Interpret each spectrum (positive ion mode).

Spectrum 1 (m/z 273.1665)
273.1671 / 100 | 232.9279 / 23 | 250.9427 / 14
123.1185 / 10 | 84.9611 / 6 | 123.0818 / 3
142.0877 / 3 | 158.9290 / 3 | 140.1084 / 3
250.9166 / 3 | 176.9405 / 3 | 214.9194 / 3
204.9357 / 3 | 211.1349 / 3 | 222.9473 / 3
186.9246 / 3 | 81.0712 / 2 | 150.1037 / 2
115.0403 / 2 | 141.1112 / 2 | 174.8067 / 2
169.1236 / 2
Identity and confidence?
Likely inorganic or metal-containing ion. Confidence 0.80. RT 2.6 min.

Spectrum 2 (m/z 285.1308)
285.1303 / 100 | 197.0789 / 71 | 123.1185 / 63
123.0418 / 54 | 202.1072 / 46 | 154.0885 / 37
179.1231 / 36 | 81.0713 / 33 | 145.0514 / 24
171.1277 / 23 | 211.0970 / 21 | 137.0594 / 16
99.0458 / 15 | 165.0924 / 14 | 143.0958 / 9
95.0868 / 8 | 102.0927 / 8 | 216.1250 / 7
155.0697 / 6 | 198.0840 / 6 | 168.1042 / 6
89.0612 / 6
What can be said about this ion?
Best ion formula, uncertain: C12H22NaO6+. This scan alone may not settle the call. RT 2.6 min.

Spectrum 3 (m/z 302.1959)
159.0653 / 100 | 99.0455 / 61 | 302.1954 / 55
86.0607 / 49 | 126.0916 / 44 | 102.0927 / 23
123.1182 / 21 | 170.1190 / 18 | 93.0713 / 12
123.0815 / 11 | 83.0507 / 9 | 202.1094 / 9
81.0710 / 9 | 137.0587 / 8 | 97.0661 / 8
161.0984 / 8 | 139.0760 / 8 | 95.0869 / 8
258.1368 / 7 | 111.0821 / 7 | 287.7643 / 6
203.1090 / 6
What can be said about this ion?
Best ion formula, uncertain: C15H28NO5+. Confidence 0.68. RT 2.6 min.
Peaks:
  m/z 302.1954 C15H28NO5+ (precursor)
  m/z 170.1190 C9H16NO2+ loss of C6H12O3
  m/z 159.0653 C7H11O4+ loss of C8H17NO
  m/z 139.0760 C8H11O2+ loss of C7H17NO3
  m/z 123.0815 C8H11O+ loss of C7H17NO4
  m/z 97.0661 C6H9O+
  m/z 81.0710 C6H9+

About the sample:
Listed for the study as a whole: Homo sapiens, environmental samples
MS platform: Orbitrap (Q-Exactive)
Study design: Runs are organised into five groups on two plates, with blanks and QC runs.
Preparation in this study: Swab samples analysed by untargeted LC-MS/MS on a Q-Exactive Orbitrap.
Sample metadata: material: swab
Repository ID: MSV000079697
